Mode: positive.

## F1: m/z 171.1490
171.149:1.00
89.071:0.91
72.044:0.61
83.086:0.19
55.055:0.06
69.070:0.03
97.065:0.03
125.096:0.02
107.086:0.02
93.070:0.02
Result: Ion C9H19N2O+, likely [M+H]+ of C9H18N2O; structure open. Confidence 0.90. It comes off at 2429 s.
Chance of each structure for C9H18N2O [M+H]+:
- 0.28 3-Cyclohexyl-1,1-dimethylurea, CN(C)C(=O)NC1CCCCC1
- 0.72 not listed

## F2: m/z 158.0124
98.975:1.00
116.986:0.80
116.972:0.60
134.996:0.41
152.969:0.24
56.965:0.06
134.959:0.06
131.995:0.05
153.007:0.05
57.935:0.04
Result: Reads as inorganic or metal-containing ion. Confidence 0.80. It comes off at 2431 s.

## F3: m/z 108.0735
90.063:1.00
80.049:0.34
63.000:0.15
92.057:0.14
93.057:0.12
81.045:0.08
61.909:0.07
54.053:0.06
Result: Mass differences fit H2O to 90.063. Ion formula probably C4H11O3+. The selected precursor is its M+1 isotope peak. It comes off at 2432 s.

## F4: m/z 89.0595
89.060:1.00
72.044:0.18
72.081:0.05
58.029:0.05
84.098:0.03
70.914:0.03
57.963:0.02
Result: Ion formula probably C4H9O2+. This ion alone may not settle the call. It comes off at 2433 s.

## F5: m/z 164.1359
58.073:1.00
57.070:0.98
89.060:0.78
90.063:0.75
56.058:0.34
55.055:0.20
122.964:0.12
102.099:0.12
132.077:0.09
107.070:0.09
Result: Formula: undetermined. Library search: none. It comes off at 2434 s.

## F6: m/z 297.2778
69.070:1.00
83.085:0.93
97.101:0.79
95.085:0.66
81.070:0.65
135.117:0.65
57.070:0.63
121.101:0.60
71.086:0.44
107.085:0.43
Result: Tentatively the lipid FA 18:1 methyl ester (C19H36O2, [M+H]+). Confidence 0.65. It comes off at 2434 s.

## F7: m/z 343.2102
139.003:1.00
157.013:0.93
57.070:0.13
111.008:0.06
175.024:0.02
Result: Main product ions: 157.013 C6H5O5+, 111.008 C5H3O3+, 57.070 C4H9+. Tentatively tributyl (Z)-prop-1-ene-1,2,3-tricarboxylate, CCCCOC(=O)C=C(CC(=O)OCCCC)C(=O)OCCCC or a related isomer (C18H30O6, [M+H]+). Likely class: Carboxylic acids and derivatives. Confidence 0.53. It comes off at 2435 s.

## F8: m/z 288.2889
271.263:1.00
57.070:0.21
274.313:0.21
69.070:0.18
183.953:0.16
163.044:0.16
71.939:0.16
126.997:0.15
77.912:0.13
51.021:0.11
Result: Mass differences fit NH3 to 271.263. Assigned ions: 271.263 C17H35O2+, 69.070 C5H9+, 57.070 C4H9+. Tentatively FA 17:0, CCCCCCCCCCCCCCCCC(=O)O or a related isomer (C17H34O2, [M+NH4]+). Confidence 0.56. It comes off at 2436 s.
Chance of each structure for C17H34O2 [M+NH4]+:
- 0.56 FA 17:0, CCCCCCCCCCCCCCCCC(=O)O
- 0.44 not listed

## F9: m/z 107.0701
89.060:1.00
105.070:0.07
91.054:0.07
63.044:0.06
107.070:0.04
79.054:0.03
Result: Mass differences fit H2O to 89.060. Main product ions: 89.060 C4H9O2+, 63.044 C2H7O2+. Likely Diethylene glycol, OCCOCCO (C4H10O3, [M+H]+). Likely class: Organooxygen compounds. Confidence 0.71. It comes off at 2440 s.
Chance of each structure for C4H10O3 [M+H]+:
- 0.71 Diethylene glycol, OCCOCCO
- 0.29 not listed

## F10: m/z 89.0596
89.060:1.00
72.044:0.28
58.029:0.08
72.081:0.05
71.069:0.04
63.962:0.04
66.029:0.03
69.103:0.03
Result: Ion formula probably C4H9O2+. This ion alone may not settle the call. It comes off at 2441 s.

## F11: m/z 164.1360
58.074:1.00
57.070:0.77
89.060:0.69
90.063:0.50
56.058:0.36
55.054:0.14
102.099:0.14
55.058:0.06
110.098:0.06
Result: Formula: undetermined. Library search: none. It comes off at 2441 s.

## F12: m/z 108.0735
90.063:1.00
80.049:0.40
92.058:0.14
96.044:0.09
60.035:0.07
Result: Mass differences fit H2O to 90.063. Ion formula probably C4H11O3+. The selected precursor is its M+1 isotope peak. It comes off at 2442 s.

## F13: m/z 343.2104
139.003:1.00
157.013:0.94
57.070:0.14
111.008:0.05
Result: Assigned ions: 157.013 C6H5O5+, 111.008 C5H3O3+, 57.070 C4H9+. Tentatively tributyl (Z)-prop-1-ene-1,2,3-tricarboxylate, CCCCOC(=O)C=C(CC(=O)OCCCC)C(=O)OCCCC or a related isomer (C18H30O6, [M+H]+). Likely class: Carboxylic acids and derivatives. Confidence 0.53. It comes off at 2442 s.

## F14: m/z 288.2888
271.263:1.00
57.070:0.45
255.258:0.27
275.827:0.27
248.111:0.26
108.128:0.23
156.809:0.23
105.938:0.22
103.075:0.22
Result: Mass differences fit NH3 to 271.263. Fragment formulas: 271.263 C17H35O2+, 57.070 C4H9+. Tentatively FA 17:0, CCCCCCCCCCCCCCCCC(=O)O or a related isomer (C17H34O2, [M+NH4]+). Confidence 0.56. It comes off at 2444 s.
Chance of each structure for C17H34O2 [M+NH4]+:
- 0.56 FA 17:0, CCCCCCCCCCCCCCCCC(=O)O
- 0.44 not listed

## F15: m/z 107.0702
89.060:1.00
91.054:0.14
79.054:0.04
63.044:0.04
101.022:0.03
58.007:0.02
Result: Mass differences fit H2O to 89.060. Likely Diethylene glycol, OCCOCCO (C4H10O3, [M+H]+). Likely class: Organooxygen compounds. Confidence 0.71. It comes off at 2448 s.
Chance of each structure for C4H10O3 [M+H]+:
- 0.71 Diethylene glycol, OCCOCCO
- 0.29 not listed

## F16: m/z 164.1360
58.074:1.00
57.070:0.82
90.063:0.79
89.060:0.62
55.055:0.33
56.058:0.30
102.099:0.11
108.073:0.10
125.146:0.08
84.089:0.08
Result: Mass differences fit C4H8 to 108.073. Formula: undetermined. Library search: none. It comes off at 2448 s.

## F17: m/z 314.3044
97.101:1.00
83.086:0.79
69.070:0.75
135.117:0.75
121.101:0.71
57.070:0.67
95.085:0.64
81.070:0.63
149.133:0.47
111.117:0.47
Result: Assigned ions: 97.101 C7H13+, 83.086 C6H11+, 69.070 C5H9+. Ion C19H40NO2+, likely [M+NH4]+ of C19H36O2; structure open. Likely class: Fatty Acyls. Confidence 0.72. It comes off at 2448 s.

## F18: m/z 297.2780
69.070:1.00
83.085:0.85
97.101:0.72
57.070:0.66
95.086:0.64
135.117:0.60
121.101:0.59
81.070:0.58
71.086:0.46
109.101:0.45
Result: Main product ions: 135.117 C10H15+, 97.101 C7H13+, 95.086 C7H11+, 83.085 C6H11+, 69.070 C5H9+, 57.070 C4H9+. Tentatively the lipid FA 18:1 methyl ester (C19H36O2, [M+H]+). Confidence 0.65. It comes off at 2448 s.

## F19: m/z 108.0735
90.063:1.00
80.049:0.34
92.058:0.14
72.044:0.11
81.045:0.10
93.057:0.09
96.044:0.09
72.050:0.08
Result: Mass differences fit H2O to 90.063. Ion formula probably C4H11O3+. The selected precursor is its M+1 isotope peak. It comes off at 2449 s.

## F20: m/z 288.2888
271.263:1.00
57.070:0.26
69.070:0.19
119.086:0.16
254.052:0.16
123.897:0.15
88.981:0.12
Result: Mass differences fit NH3 to 271.263. Assigned ions: 271.263 C17H35O2+, 69.070 C5H9+, 57.070 C4H9+. Tentatively FA 17:0, CCCCCCCCCCCCCCCCC(=O)O or a related isomer (C17H34O2, [M+NH4]+). Confidence 0.56. It comes off at 2451 s.
Chance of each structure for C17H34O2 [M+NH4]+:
- 0.56 FA 17:0, CCCCCCCCCCCCCCCCC(=O)O
- 0.44 not listed

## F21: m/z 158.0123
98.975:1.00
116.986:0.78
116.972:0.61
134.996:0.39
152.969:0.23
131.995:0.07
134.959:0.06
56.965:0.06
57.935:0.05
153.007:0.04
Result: Reads as inorganic or metal-containing ion. Confidence 0.80. It comes off at 2453 s.

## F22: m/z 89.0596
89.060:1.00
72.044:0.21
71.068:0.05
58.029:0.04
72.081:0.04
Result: Ion formula probably C4H9O2+. This ion alone may not settle the call. It comes off at 2455 s.

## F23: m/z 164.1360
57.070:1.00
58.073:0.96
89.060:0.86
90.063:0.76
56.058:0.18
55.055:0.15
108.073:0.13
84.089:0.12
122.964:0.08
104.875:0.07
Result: Mass differences fit C4H8 to 108.073. Formula: undetermined. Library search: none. It comes off at 2455 s.

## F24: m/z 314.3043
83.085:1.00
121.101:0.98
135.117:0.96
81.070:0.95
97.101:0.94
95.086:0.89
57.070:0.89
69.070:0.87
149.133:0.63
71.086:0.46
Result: Main product ions: 135.117 C10H15+, 121.101 C9H13+, 83.085 C6H11+, 81.070 C6H9+. Ion C19H40NO2+, likely [M+NH4]+ of C19H36O2; structure open. Likely class: Fatty Acyls. Confidence 0.72. It comes off at 2456 s.

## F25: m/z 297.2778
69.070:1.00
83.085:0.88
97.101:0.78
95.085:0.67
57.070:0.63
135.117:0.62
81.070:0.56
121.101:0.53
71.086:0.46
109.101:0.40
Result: Tentatively the lipid FA 18:1 methyl ester (C19H36O2, [M+H]+). Confidence 0.65. It comes off at 2456 s.

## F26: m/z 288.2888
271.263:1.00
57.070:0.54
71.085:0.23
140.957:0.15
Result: Mass differences fit NH3 to 271.263. Tentatively FA 17:0, CCCCCCCCCCCCCCCCC(=O)O or a related isomer (C17H34O2, [M+NH4]+). Likely class: Fatty Acyls. Confidence 0.52. It comes off at 2458 s.
Chance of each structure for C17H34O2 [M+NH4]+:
- 0.41 FA 17:0, CCCCCCCCCCCCCCCCC(=O)O
- 0.59 not listed

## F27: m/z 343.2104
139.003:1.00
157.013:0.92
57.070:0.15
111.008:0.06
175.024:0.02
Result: Fragments: 157.013 C6H5O5+, 111.008 C5H3O3+, 57.070 C4H9+. Tentatively tributyl (Z)-prop-1-ene-1,2,3-tricarboxylate, CCCCOC(=O)C=C(CC(=O)OCCCC)C(=O)OCCCC or a related isomer (C18H30O6, [M+H]+). Likely class: Carboxylic acids and derivatives. Confidence 0.53. It comes off at 2459 s.

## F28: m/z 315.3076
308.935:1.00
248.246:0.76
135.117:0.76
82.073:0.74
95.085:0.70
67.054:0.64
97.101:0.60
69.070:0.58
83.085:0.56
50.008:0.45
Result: Composition C19H40NO2+; not identified further. The selected precursor is its M+1 isotope peak. Confidence 0.97. It comes off at 2459 s.

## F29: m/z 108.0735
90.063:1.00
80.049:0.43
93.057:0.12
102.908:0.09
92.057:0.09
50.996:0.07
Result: Mass differences fit H2O to 90.063. Ion formula probably C4H11O3+. The selected precursor is its M+1 isotope peak. It comes off at 2459 s.

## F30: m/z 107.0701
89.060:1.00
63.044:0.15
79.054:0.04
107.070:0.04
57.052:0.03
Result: Mass differences fit H2O to 89.060. Fragments: 89.060 C4H9O2+, 63.044 C2H7O2+. Likely Diethylene glycol, OCCOCCO (C4H10O3, [M+H]+). Likely class: Organooxygen compounds. Confidence 0.71. It comes off at 2462 s.
Chance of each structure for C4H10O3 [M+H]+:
- 0.71 Diethylene glycol, OCCOCCO
- 0.29 not listed

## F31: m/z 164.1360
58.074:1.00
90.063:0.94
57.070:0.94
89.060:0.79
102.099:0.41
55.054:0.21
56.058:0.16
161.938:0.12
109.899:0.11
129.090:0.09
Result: Formula: undetermined. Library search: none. It comes off at 2463 s.

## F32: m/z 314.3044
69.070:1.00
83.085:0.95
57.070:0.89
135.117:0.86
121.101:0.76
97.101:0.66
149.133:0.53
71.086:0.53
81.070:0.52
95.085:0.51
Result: Main product ions: 135.117 C10H15+, 121.101 C9H13+, 97.101 C7H13+, 83.085 C6H11+, 69.070 C5H9+, 57.070 C4H9+. Ion C19H40NO2+, likely [M+NH4]+ of C19H36O2; structure open. Likely class: Fatty Acyls. Confidence 0.72. It comes off at 2463 s.

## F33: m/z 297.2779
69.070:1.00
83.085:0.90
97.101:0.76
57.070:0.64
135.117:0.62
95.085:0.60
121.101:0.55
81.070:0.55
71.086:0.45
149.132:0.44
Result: Fragment formulas: 83.085 C6H11+, 69.070 C5H9+. Tentatively the lipid FA 18:1 methyl ester (C19H36O2, [M+H]+). Confidence 0.65. It comes off at 2463 s.

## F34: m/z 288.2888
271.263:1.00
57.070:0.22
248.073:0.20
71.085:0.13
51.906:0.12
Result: Mass differences fit NH3 to 271.263. Main product ions: 271.263 C17H35O2+, 71.085 C5H11+, 57.070 C4H9+. Tentatively FA 17:0, CCCCCCCCCCCCCCCCC(=O)O or a related isomer (C17H34O2, [M+NH4]+). Confidence 0.52. It comes off at 2465 s.
Chance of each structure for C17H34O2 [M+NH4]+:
- 0.34 FA 17:0, CCCCCCCCCCCCCCCCC(=O)O
- 0.06 2,14-dimethylpentadecanoic acid, CC(C)CCCCCCCCCCCC(C)C(=O)O
- 0.03 CC(C)CCCC(C)CCCC(C)CCCC(=O)O
- 0.57 not listed

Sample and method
Organism: Mus musculus
Acquired on: Thermo Exactive Plus Orbitrap
Genotype: wild type
Method: HILIC, positive mode
Material: bone marrow-derived macrophages
Time: 9 h
Treatment: cystine starvation
Run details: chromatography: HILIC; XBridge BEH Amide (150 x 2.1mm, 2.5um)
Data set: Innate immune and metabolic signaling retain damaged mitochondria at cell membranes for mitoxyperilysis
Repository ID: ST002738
